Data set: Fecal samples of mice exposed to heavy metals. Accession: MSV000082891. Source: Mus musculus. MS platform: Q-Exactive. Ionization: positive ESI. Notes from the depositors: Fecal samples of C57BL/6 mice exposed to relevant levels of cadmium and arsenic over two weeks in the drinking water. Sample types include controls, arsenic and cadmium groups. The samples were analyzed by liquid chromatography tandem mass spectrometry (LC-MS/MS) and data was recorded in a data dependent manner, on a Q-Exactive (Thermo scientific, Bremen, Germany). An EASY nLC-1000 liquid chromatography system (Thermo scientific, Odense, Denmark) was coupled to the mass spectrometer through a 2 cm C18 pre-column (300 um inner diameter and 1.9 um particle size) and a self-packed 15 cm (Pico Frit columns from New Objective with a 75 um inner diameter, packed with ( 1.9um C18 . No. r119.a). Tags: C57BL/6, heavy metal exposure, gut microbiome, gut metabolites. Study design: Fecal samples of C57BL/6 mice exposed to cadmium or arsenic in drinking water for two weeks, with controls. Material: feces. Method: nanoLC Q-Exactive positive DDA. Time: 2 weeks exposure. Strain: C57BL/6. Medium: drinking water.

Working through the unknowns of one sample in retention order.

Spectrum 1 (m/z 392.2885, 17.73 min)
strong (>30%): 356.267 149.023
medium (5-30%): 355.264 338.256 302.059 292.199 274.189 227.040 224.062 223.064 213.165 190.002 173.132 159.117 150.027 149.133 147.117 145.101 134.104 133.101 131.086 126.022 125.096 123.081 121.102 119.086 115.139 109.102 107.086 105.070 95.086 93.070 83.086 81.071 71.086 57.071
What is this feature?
Ion C24H39O4+, likely [M+H]+ of C24H38O4; structure open. Class: Steroids and steroid derivatives. What was isolated is the M+1 isotope of that ion.

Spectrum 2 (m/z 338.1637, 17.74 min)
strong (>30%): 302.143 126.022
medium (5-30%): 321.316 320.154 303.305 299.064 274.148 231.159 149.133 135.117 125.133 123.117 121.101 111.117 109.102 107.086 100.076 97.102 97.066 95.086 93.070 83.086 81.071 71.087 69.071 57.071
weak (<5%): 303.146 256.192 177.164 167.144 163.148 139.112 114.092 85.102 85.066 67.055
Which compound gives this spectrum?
Ion C14H28NO6S+, likely [M+H]+ of C14H27NO6S; structure open.
Candidates for C14H27NO6S [M+H]+, with the chance of each: O=C(O)CCCCCCCCCCC(=O)NCCS(=O)(=O)O (in silico) 18%; other 82%
Peak assignments: 320.154 = C14H26NO5S+ (H2O lost); 302.143 = C14H24NO4S+ (2 H2O lost); 274.148 = C13H24NO3S+ (CH2O2 + H2O lost); 256.192 = C14H26NO3+ (H2O3S lost); 231.159 = C12H23O4+; 177.164 = C13H21+; 167.144 = C11H19O+; 163.148 = C12H19+; 149.133 = C11H17+; 139.112 = C9H15O+; 135.117 = C10H15+; 126.022 = C2H8NO3S+; 125.133 = C9H17+; 123.117 = C9H15+; 121.101 = C9H13+; 114.092 = C6H12NO+; 111.117 = C8H15+; 109.102 = C8H13+; 107.086 = C8H11+; 100.076 = C5H10NO+; 97.102 = C7H13+; 97.066 = C6H9O+; 95.086 = C7H11+; 93.070 = C7H9+; 85.102 = C6H13+; 85.066 = C5H9O+; 83.086 = C6H11+; 81.071 = C6H9+; 71.087 = C5H11+; 69.071 = C5H9+; 67.055 = C5H7+; 57.071 = C4H9+

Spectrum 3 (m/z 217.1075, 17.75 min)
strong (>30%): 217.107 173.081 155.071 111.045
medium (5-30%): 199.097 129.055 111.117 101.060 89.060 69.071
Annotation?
[M+H]+ of C10H16O5; best candidate, uncertain: Lactone G (AA-DEG), O=C1CCCCC(=O)OCCOCCO1.
Candidates for C10H16O5 [M+H]+, with the chance of each: Lactone G (AA-DEG), O=C1CCCCC(=O)OCCOCCO1 61%; other 39%
Peak assignments: 217.107 = C10H17O5+ (precursor); 199.097 = C10H15O4+ (H2O lost); 173.081 = C8H13O4+ (C2H4O lost); 155.071 = C8H11O3+ (C2H6O2 lost); 129.055 = C6H9O3+ (C4H8O2 lost); 111.117 = C8H15+; 111.045 = C6H7O2+; 101.060 = C5H9O2+; 89.060 = C4H9O2+; 69.071 = C5H9+

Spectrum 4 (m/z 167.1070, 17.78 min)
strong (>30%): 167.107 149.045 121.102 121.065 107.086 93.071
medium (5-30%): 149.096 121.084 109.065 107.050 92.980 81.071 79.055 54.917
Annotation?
Ion C10H15O2+, likely [M+H]+ of C10H14O2; structure open.
Peak assignments: 167.107 = C10H15O2+ (precursor); 149.096 = C10H13O+ (H2O lost); 121.102 = C9H13+ (CH2O2 lost); 121.065 = C8H9O+ (C2H6O lost); 109.065 = C7H9O+ (C3H6O lost); 107.086 = C8H11+ (C2H4O2 lost); 107.050 = C7H7O+ (C3H8O lost); 93.071 = C7H9+ (C3H6O2 lost); 81.071 = C6H9+ (C4H6O2 lost); 79.055 = C6H7+ (C4H8O2 lost)

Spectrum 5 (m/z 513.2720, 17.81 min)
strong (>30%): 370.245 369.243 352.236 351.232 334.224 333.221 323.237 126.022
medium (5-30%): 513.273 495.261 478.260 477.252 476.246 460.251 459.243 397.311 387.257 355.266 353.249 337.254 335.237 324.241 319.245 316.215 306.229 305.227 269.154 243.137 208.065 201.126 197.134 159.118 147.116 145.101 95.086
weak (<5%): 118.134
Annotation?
Precursor loses H2O to 495.261, 2 H2O to 477.252. By mass alone: 159.118 C12H15+, 145.101 C11H13+, 95.086 C7H11+. Formula candidates: C27H37N4O6+ 0.18. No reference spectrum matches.

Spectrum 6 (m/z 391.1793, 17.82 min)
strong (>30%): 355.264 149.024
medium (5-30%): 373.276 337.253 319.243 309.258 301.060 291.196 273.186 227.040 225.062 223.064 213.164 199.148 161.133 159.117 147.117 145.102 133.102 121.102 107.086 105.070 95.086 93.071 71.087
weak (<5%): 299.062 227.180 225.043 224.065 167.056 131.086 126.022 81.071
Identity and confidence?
By mass alone: 161.133 C12H17+, 159.117 C12H15+, 147.117 C11H15+, 145.102 C11H13+, 133.102 C10H13+, 121.102 C9H13+, 107.086 C8H11+, 105.070 C8H9+, 95.086 C7H11+, 93.071 C7H9+, 71.087 C5H11+. Formula: undetermined. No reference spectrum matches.

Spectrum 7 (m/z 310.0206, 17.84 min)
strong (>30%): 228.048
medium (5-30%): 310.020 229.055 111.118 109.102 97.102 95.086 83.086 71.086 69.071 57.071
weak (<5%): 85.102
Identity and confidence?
By mass alone: 109.102 C8H13+, 97.102 C7H13+, 95.086 C7H11+, 83.086 C6H11+, 71.086 C5H11+, 69.071 C5H9+, 57.071 C4H9+. Formula candidates: C15H14Cl2NS+ 0.15; C7H13NNaO9S+ 0.14. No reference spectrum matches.

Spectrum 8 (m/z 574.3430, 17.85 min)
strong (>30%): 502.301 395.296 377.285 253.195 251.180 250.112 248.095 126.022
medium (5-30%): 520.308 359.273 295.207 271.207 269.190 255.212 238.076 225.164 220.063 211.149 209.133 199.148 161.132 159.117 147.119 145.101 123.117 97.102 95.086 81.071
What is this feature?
[M+H]+ of C29H51NO8S; probably CC(CCC(O)C(C)C(=O)NCCS(=O)(=O)O)C1CCC2C3C(O)CC4CC(O)CCC4(C)C3CC(O)C12C or a near isomer. Class: Steroids and steroid derivatives.
Peak assignments: 502.301 = C29H44NO4S+ (H8O4 lost); 395.296 = C27H39O2+; 377.285 = C27H37O+; 359.273 = C27H35+; 295.207 = C21H27O+; 271.207 = C19H27O+; 269.190 = C19H25O+; 255.212 = C19H27+; 253.195 = C19H25+; 251.180 = C19H23+; 250.112 = C10H20NO4S+; 248.095 = C10H18NO4S+; 238.076 = C8H16NO5S+; 225.164 = C17H21+; 220.063 = C8H14NO4S+; 211.149 = C16H19+; 209.133 = C16H17+; 199.148 = C15H19+; 161.132 = C12H17+; 159.117 = C12H15+; 145.101 = C11H13+; 126.022 = C2H8NO3S+; 123.117 = C9H15+; 97.102 = C7H13+; 95.086 = C7H11+; 81.071 = C6H9+

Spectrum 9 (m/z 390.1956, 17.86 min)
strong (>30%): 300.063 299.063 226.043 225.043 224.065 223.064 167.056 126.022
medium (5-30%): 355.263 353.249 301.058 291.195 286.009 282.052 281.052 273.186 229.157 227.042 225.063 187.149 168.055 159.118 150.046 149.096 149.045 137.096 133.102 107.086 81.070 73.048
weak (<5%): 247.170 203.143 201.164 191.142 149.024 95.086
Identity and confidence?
By mass alone: 159.118 C12H15+, 133.102 C10H13+, 107.086 C8H11+, 81.070 C6H9+. Formula: undetermined. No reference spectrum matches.

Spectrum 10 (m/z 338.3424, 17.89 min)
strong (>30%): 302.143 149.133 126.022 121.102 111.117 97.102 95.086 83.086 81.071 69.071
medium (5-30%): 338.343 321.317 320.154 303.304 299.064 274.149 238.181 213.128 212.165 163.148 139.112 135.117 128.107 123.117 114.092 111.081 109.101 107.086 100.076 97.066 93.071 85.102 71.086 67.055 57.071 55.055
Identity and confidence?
Ion C22H44NO+, likely [M+H]+ of C22H43NO; structure open.
Peak assignments: 338.343 = C22H44NO+ (precursor); 321.317 = C22H41O+ (NH3 lost); 163.148 = C12H19+; 149.133 = C11H17+; 139.112 = C9H15O+; 135.117 = C10H15+; 128.107 = C7H14NO+; 123.117 = C9H15+; 121.102 = C9H13+; 114.092 = C6H12NO+; 111.117 = C8H15+; 111.081 = C7H11O+; 109.101 = C8H13+; 107.086 = C8H11+; 100.076 = C5H10NO+; 97.102 = C7H13+; 97.066 = C6H9O+; 95.086 = C7H11+; 93.071 = C7H9+; 85.102 = C6H13+; 83.086 = C6H11+; 81.071 = C6H9+; 71.086 = C5H11+; 69.071 = C5H9+; 67.055 = C5H7+; 57.071 = C4H9+; 55.055 = C4H7+

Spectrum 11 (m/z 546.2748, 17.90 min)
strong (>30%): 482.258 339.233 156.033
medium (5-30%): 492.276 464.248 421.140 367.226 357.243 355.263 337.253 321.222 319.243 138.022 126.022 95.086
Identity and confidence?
Tentative composition C26H44NO9S+.
Peak assignments: 482.258 = C25H40NO6S+ (CH2O2 + H2O lost); 464.248 = C25H38NO5S+ (CH6O4 lost); 357.243 = C23H33O3+; 355.263 = C24H35O2+; 339.233 = C23H31O2+; 337.253 = C24H33O+; 321.222 = C23H29O+; 319.243 = C24H31+; 156.033 = C3H10NO4S+; 138.022 = C3H8NO3S+; 126.022 = C2H8NO3S+; 95.086 = C7H11+

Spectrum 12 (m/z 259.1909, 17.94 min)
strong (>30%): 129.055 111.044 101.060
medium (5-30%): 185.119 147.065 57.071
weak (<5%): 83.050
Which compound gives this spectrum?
[M+H]+ of C14H26O4; probably Mono(2-ethylhexyl) adipate, CCCCC(CC)COC(=O)CCCCC(=O)O or a near isomer. Class: Fatty Acyls.
Candidates for C14H26O4 [M+H]+, with the chance of each: Mono(2-ethylhexyl) adipate, CCCCC(CC)COC(=O)CCCCC(=O)O 40%; Diisobutyl adipate, CC(C)COC(=O)CCCCC(=O)OCC(C)C 4%; other 56%
Peak assignments: 185.119 = C10H17O3+ (C4H10O lost); 147.065 = C6H11O4+; 129.055 = C6H9O3+; 111.044 = C6H7O2+; 101.060 = C5H9O2+; 83.050 = C5H7O+; 57.071 = C4H9+

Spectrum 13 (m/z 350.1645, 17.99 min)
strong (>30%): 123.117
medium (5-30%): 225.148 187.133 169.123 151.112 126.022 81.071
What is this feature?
By mass alone: 123.117 C9H15+, 81.071 C6H9+. Formula candidates: C15H28NO6S+ 0.35. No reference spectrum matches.

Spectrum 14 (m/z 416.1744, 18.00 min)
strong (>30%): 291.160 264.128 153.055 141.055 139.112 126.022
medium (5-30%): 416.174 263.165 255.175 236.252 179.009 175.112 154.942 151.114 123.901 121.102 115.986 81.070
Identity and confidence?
By mass alone: 121.102 C9H13+, 81.070 C6H9+. Formula candidates: C19H30NO7S+ 0.40; C21H27N3O4P+ 0.14. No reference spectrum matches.

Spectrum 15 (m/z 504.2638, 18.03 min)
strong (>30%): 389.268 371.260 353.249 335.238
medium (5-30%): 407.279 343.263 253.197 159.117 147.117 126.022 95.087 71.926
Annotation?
Ion C24H42NO8S+, likely [M+NH4]+ of C24H38O8S; structure open.
